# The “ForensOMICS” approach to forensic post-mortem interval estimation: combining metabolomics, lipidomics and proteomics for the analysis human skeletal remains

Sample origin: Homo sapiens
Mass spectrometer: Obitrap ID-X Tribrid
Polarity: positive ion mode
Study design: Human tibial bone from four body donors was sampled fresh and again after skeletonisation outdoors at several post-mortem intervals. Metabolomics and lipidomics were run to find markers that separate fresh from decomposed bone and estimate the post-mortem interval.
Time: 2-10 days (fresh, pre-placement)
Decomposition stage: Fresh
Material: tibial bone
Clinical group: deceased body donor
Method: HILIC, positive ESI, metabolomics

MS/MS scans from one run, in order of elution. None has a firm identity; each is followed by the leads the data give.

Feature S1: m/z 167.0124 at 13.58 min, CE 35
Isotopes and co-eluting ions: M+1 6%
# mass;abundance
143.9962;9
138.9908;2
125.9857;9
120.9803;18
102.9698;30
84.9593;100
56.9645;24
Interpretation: Reads as inorganic or metal-containing ion. Confidence 0.80.

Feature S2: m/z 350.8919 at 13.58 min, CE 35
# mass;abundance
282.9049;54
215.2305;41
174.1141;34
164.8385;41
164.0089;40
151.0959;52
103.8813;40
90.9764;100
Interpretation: Reads as inorganic or metal-containing ion. A better scan would help confirm this. Confidence 0.78.

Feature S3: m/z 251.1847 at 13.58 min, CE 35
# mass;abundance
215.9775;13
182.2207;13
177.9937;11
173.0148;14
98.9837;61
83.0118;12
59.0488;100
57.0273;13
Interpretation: Composition C12H27O5+; not identified further. A better scan would help confirm this. Some main peaks are unassigned, so the spectrum may be mixed. The spectrum may be mixed.

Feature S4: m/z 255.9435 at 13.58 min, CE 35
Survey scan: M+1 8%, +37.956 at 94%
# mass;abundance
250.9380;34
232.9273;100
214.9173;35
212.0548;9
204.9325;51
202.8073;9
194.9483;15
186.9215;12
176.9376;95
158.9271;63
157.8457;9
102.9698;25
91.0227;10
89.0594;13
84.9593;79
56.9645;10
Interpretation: Reads as inorganic or metal-containing ion. Confidence 0.80.

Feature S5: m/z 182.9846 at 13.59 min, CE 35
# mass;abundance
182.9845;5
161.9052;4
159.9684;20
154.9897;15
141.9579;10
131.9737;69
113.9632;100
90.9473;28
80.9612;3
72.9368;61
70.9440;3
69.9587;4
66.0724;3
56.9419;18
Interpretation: Reads as inorganic or metal-containing ion. Confidence 0.80.

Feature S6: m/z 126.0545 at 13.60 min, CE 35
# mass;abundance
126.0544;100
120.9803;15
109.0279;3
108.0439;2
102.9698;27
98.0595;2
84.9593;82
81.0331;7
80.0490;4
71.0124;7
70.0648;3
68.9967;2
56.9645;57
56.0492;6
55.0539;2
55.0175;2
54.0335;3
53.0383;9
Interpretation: Composition C6H8NO2+; not identified further. Some main peaks are unassigned, so the spectrum may be mixed. The spectrum may be mixed.

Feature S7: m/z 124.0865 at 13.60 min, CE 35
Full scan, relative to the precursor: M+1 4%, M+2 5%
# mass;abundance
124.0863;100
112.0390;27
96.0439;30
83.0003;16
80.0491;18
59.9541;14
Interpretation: Composition C6H10N3+; not identified further. A better scan would help confirm this.

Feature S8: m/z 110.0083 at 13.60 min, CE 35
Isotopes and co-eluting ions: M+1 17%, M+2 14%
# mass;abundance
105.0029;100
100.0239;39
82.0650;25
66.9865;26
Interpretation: Likely magnesium adduct ion: MgC3H4NO2+. Confidence 0.60.

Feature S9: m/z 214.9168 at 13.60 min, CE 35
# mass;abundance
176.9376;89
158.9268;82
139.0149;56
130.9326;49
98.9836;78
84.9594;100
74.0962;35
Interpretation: Reads as inorganic or metal-containing ion. Confidence 0.80.

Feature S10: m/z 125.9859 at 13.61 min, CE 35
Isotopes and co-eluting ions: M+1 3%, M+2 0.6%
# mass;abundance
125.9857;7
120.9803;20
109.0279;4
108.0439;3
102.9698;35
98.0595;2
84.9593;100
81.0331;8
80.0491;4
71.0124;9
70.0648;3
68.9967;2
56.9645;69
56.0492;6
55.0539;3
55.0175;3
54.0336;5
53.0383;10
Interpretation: Likely calcium adduct ion: CaC3H4NO2+. Confidence 0.65.

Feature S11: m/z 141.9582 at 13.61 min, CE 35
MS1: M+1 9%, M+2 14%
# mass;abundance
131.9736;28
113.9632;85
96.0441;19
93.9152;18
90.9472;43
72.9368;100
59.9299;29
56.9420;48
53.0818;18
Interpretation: Reads as inorganic or metal-containing ion. Confidence 0.80.

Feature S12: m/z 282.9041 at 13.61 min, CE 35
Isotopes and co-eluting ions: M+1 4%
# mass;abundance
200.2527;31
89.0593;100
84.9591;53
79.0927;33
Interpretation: Reads as inorganic or metal-containing ion. A better scan would help confirm this. Confidence 0.78.

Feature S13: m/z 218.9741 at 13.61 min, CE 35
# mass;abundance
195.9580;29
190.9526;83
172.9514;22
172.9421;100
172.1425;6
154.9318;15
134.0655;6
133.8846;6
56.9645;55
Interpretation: Reads as inorganic or metal-containing ion. Confidence 0.80.

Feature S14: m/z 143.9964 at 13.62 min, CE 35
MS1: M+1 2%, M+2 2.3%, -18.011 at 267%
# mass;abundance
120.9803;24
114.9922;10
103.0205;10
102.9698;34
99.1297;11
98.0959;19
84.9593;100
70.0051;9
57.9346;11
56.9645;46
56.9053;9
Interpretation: Reads as inorganic or metal-containing ion. Confidence 0.80.

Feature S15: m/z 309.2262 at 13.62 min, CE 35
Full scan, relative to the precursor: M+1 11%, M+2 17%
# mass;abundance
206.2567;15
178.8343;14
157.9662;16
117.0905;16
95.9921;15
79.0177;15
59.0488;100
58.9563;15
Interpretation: [M+H]+ of C15H32O6, probably PPG (5), CC(O)COC(C)COC(C)COC(C)COC(C)CO. Class: Organooxygen compounds. Confidence 0.82.
Candidates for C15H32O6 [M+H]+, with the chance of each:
PPG (5), CC(O)COC(C)COC(C)COC(C)COC(C)CO, p=82%
not listed, p=18%
Fragment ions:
117.0905 C6H13O2+ loss of C9H20O4
79.0177 C5H3O+
59.0488 C3H7O+

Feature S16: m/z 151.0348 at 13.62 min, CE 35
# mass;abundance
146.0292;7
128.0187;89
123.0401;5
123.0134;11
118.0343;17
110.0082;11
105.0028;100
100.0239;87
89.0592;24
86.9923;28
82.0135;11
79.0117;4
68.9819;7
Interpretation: Likely magnesium adduct ion: MgC5H7N2O2+. Confidence 0.79. The spectrum may be mixed.

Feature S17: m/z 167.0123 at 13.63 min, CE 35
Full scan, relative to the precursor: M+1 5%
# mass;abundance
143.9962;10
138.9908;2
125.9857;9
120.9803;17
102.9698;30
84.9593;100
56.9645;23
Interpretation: Reads as inorganic or metal-containing ion. Confidence 0.80.

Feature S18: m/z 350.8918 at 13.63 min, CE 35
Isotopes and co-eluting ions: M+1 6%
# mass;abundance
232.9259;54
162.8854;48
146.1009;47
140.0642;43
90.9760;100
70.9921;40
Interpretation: Reads as inorganic or metal-containing ion. A better scan would help confirm this. Confidence 0.78.

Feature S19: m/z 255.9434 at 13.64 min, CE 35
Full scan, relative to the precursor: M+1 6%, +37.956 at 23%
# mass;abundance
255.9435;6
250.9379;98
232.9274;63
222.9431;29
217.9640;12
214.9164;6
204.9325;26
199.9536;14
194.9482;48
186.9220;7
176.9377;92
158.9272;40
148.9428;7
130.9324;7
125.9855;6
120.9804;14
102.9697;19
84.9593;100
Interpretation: Reads as inorganic or metal-containing ion. Confidence 0.80.

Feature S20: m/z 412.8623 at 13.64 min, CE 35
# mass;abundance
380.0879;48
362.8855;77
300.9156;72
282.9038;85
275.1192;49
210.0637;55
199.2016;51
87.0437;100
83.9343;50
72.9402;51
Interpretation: Reads as inorganic or metal-containing ion. A better scan would help confirm this. Confidence 0.78.

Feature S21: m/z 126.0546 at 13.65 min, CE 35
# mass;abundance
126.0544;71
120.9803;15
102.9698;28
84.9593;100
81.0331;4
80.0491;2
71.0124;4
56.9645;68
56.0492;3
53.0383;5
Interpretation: Composition C6H8NO2+; not identified further. Some main peaks are unassigned, so the spectrum may be mixed. The spectrum may be mixed.

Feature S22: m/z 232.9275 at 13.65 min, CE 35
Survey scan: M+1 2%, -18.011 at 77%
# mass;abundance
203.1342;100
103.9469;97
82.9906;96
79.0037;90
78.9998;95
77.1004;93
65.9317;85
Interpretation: Best ion formula, uncertain: C4H3NaO6PS+. A better scan would help confirm this. Some main peaks are unassigned, so the spectrum may be mixed.

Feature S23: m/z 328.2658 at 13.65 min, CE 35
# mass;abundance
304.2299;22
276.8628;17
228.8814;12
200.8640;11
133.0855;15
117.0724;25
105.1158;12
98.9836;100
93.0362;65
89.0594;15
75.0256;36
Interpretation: Formula: undetermined. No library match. The spectrum may be mixed.

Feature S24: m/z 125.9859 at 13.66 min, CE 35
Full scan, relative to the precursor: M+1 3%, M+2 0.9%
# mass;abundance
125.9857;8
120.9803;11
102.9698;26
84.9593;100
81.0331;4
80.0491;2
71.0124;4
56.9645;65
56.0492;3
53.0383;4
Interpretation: Likely calcium adduct ion: CaC3H4NO2+. Confidence 0.65.

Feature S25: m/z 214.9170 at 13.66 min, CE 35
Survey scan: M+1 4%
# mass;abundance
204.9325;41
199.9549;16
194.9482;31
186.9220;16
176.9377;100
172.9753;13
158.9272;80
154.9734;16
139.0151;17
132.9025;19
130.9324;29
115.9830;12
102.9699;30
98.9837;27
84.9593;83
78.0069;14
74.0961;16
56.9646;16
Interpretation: Reads as inorganic or metal-containing ion. Confidence 0.80.
